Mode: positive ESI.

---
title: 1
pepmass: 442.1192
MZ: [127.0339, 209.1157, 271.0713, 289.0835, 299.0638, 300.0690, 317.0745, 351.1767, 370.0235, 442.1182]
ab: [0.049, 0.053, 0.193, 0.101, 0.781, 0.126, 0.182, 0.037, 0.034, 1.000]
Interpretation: Likely Dolutegravir, CC1CCOC2Cn3cc(C(=O)NCc4ccc(F)cc4F)c(=O)c(O)c3C(=O)N12 (C20H19F2N3O5, [M+Na]+). Class: Pyridines and derivatives. Confidence 0.87. RT = 314 s.
Chance of each structure for C20H19F2N3O5 [M+Na]+: Dolutegravir, CC1CCOC2Cn3cc(C(=O)NCc4ccc(F)cc4F)c(=O)c(O)c3C(=O)N12 0.87 | other 0.13
Fragment ions: m/z 370.0235 C15H7F2N3NaO5+ | m/z 442.1182 precursor

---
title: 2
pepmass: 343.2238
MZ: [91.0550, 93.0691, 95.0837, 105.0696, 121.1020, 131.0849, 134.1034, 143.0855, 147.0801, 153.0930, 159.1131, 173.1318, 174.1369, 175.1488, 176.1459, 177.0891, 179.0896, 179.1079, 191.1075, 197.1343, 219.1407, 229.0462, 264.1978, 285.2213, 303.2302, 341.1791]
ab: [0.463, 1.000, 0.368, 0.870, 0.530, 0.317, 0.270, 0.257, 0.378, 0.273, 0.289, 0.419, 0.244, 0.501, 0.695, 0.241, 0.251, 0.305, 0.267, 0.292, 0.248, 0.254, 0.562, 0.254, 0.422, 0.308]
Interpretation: Ion formula probably C20H32NaO3+. Confidence 0.65. RT = 444 s.
Fragment ions: m/z 91.0550 C7H7+ | m/z 93.0691 C7H9+ | m/z 105.0696 C8H9+ | m/z 121.1020 C9H13+ | m/z 131.0849 C10H11+ | m/z 143.0855 C11H11+ | m/z 147.0801 C10H11O+ | m/z 173.1318 C13H17+ | m/z 175.1488 C13H19+ | m/z 177.0891 C9H14NaO2+ | m/z 191.1075 C12H15O2+ | m/z 285.2213 C20H29O+

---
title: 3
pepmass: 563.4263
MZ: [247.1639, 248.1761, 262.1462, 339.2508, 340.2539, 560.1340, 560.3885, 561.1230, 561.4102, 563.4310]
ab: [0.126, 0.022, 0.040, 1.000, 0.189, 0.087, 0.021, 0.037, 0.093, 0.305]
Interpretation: Likely formula C32H60O6 ([M+Na]+, ion C32H60NaO6+). A better scan would help confirm this. Confidence 0.71. RT = 541 s

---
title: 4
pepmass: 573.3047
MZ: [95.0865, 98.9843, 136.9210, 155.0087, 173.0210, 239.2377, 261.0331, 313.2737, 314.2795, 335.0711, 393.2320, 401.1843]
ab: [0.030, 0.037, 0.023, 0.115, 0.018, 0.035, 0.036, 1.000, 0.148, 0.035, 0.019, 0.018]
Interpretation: Probably LPI 16:0, C25H49O12P, as [M+H]+. Confidence 0.90. RT = 412 s.
Fragment ions: m/z 313.2737 C19H37O3+

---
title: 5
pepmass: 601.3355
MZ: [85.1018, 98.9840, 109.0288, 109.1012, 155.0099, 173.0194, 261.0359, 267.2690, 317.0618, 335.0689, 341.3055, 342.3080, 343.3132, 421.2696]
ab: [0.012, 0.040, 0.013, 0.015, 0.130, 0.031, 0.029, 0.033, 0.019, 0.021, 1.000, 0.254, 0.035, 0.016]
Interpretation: Probably LPI 18:0, C27H53O12P, as [M+H]+. Confidence 0.78. RT = 449 s.
Fragment ions: m/z 155.0099 C3H8O5P+ | m/z 341.3055 C21H41O3+

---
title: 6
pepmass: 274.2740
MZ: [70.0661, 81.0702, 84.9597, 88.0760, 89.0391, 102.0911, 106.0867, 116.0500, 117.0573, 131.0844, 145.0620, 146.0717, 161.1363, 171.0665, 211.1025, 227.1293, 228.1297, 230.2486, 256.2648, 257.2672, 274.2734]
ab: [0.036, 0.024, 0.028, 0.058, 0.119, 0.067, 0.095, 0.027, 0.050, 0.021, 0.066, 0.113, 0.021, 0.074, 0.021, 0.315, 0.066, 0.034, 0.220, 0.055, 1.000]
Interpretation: Ion formula C16H36NO2+; adduct and structure open. RT = 343 s

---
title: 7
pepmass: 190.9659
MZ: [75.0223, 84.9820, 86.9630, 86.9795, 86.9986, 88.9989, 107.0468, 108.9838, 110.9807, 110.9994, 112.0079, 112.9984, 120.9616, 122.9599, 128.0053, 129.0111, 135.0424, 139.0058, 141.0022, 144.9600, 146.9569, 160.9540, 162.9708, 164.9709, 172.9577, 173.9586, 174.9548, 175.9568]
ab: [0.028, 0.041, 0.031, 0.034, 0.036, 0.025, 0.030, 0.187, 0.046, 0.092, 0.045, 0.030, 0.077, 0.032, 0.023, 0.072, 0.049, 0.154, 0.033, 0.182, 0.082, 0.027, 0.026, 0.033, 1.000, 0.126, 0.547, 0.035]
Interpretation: Likely formula C7H4Cl2O2 ([M+H]+, ion C7H5Cl2O2+). RT = 299 s

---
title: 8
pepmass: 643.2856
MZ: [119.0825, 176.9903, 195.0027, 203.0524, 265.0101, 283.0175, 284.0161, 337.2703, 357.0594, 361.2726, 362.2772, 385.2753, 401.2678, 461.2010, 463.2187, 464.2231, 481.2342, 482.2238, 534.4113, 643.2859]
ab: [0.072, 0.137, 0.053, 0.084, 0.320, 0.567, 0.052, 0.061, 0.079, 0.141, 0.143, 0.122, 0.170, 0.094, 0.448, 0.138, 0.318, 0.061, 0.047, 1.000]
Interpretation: A weak lead: LPI 20:4, C29H49O12P, [M+Na]+. Confidence 0.57. RT = 402 s.
Fragment ions: m/z 195.0027 C3H9NaO6P+ | m/z 203.0524 C6H12NaO6+ | m/z 283.0175 C6H13NaO9P+ | m/z 337.2703 C19H38NaO3+ | m/z 357.0594 C11H18O11P+ | m/z 385.2753 C25H37O3+ | m/z 463.2187 C23H37NaO6P+ | m/z 643.2859 precursor

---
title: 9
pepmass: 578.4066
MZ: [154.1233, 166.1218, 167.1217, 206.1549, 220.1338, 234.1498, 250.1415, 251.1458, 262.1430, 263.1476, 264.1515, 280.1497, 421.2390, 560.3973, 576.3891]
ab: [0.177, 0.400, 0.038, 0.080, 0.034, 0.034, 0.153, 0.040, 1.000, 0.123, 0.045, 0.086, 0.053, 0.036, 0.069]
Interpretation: Candidate ion formulas, none certain: C33H56NO7+ (score 0.85, explains 88%). If right, neutral C33H55NO7, [M+H]+. If C33H56NO7+: main product ions: 262.1430 C15H20NO3+, 250.1415 C14H20NO3+, 206.1549 C13H20NO+, 166.1218 C10H16NO+, 154.1233 C9H16NO+. RT = 521 s

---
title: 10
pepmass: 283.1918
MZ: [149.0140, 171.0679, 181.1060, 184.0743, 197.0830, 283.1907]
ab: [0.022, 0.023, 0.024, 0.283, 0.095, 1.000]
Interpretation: Candidate ion formulas, none certain: C17H23N4+ (score 0.39, explains 65%). RT = 417 s

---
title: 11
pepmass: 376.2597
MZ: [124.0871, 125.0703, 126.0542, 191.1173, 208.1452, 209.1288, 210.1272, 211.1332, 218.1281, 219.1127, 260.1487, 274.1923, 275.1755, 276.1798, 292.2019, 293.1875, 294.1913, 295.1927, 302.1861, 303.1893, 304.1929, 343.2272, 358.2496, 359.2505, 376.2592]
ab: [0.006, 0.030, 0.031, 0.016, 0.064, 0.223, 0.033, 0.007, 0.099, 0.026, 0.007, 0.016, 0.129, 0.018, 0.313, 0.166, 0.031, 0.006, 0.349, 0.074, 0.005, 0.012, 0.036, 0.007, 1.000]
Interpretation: Likely CC(C)(C)C(=O)Nc1cc(NC(=O)C(C)(C)C)cc(NC(=O)C(C)(C)C)c1 (C21H33N3O3, [M+H]+). Class: Benzene and substituted derivatives. Confidence 0.71. RT = 368 s.
Chance of each structure for C21H33N3O3 [M+H]+: CC(C)(C)C(=O)Nc1cc(NC(=O)C(C)(C)C)cc(NC(=O)C(C)(C)C)c1 0.71 | other 0.29
Fragment ions: m/z 125.0703 C6H9N2O+ | m/z 126.0542 C6H8NO2+ | m/z 191.1173 C11H15N2O+ | m/z 209.1288 C11H17N2O2+ | m/z 218.1281 C12H16N3O+ | m/z 219.1127 C12H15N2O2+ | m/z 275.1755 C16H23N2O2+ (*c1cc(NC(=O)C(C)(C)C)cc(NC(=O)C(C)(C)C)c1) | m/z 292.2019 C16H26N3O2+ (*Nc1cc(NC(=O)C(C)(C)C)cc(NC(=O)C(C)(C)C)c1) | m/z 302.1861 C17H24N3O2+ | m/z 358.2496 C21H32N3O2+ | m/z 376.2592 precursor

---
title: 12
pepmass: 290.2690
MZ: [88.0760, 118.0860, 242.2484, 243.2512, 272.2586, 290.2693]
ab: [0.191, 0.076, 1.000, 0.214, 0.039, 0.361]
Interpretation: Likely formula C16H35NO3 ([M+H]+, ion C16H36NO3+). Class: Organonitrogen compounds. Confidence 0.81. RT = 348 s.
Chance of each structure for C16H35NO3 [M+H]+: N,N-bis(2-hydroxyethyl)dodecan-1-amine oxide, CCCCCCCCCCCC[N+]([O-])(CCO)CCO 0.46 | other 0.54
Fragment ions: m/z 88.0760 C4H10NO+ | m/z 118.0860 C5H12NO2+ | m/z 242.2484 C15H32NO+ | m/z 290.2693 precursor

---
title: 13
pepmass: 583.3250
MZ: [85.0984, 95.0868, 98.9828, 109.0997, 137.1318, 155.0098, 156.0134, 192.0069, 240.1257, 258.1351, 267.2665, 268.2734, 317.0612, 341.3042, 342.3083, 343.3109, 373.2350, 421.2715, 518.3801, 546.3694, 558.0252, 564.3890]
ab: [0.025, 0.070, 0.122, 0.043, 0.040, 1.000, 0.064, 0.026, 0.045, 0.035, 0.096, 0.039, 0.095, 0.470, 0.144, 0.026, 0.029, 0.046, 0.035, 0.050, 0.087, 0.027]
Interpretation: Probably LPI 18:0, C27H53O12P, as [M+H-H2O]+. Confidence 0.76. RT = 451 s.
Fragment ions: m/z 137.1318 C10H17+ | m/z 155.0098 C3H8O5P+ | m/z 267.2665 C18H35O+ | m/z 341.3042 C21H41O3+ | m/z 421.2715 C21H42O6P+

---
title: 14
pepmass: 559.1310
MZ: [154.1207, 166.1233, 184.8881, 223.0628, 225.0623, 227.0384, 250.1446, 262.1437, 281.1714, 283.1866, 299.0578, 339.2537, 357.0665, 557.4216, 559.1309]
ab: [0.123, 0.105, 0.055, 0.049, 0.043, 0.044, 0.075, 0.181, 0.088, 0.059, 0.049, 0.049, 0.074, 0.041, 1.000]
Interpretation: Small ions: 166.1233 C10H16NO+. Candidate ion formulas, none certain: C24H33BrKN4O4+ (score 0.28, explains 95%). RT = 538 s

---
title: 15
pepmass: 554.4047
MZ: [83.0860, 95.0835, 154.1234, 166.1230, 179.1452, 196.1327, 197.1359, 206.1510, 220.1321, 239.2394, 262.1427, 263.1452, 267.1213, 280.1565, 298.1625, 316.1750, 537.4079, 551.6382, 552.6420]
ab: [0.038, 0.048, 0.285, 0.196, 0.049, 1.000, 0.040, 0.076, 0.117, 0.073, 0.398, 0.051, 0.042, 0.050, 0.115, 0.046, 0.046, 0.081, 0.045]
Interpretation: Small ions: 166.1230 C10H16NO+, 154.1234 C9H16NO+. RT = 528 s

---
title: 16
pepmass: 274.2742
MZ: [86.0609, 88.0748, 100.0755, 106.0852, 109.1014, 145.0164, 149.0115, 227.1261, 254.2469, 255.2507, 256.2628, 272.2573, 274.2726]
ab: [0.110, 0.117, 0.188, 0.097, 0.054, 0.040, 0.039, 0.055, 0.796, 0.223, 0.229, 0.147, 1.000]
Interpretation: Ion formula C16H36NO2+; adduct and structure open. RT = 351 s

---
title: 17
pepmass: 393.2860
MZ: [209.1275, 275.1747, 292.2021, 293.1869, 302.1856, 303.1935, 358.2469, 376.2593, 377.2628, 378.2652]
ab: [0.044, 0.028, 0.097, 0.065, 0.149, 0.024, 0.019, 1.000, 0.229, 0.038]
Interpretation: [M+NH4]+ of C21H33N3O3; best candidate, uncertain: CC(C)(C)C(=O)Nc1cc(NC(=O)C(C)(C)C)cc(NC(=O)C(C)(C)C)c1. Class: Benzene and substituted derivatives. Confidence 0.67. RT = 368 s.
Chance of each structure for C21H33N3O3 [M+NH4]+: CC(C)(C)C(=O)Nc1cc(NC(=O)C(C)(C)C)cc(NC(=O)C(C)(C)C)c1 0.67 | N-[3,5-bis(2-methylbutanoylamino)phenyl]-2-methylbutanamide, CCC(C)C(=O)Nc1cc(NC(=O)C(C)CC)cc(NC(=O)C(C)CC)c1 0.05 | other 0.28
Fragment ions: m/z 209.1275 C11H17N2O2+ | m/z 292.2021 C16H26N3O2+ | m/z 293.1869 C16H25N2O3+ | m/z 302.1856 C19H26O3+• | m/z 376.2593 C21H34N3O3+

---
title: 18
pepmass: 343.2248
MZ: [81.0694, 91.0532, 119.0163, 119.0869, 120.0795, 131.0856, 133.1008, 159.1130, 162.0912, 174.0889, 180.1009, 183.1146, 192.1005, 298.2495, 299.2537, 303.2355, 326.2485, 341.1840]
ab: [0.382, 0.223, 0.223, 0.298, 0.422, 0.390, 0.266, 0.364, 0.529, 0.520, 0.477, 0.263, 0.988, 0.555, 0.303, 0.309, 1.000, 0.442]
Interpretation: Small ions: 133.1008 C10H13+, 131.0856 C10H11+, 81.0694 C6H9+. RT = 430 s

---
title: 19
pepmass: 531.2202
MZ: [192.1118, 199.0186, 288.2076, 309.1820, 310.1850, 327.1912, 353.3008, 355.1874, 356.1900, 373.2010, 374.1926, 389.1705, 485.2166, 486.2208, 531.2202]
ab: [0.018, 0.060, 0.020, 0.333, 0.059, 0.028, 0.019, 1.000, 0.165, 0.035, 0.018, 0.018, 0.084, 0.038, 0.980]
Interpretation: Likely formula C26H36O10 ([M+Na]+, ion C26H36NaO10+). Confidence 0.90. RT = 360 s.
Fragment ions: m/z 309.1820 C19H26NaO2+ | m/z 355.1874 C20H28NaO4+ | m/z 485.2166 C25H34NaO8+ | m/z 531.2202 precursor

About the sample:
Sample origin: Homo sapiens
Mass spectrometer: maXis
Extract: ethanol-water (9:1)
Material: blood plasma
Clinical group: AIDS
Method: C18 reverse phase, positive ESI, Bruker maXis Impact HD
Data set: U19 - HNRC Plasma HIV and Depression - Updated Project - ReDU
Keywords: HNRC, Plasma, HIV, Depression
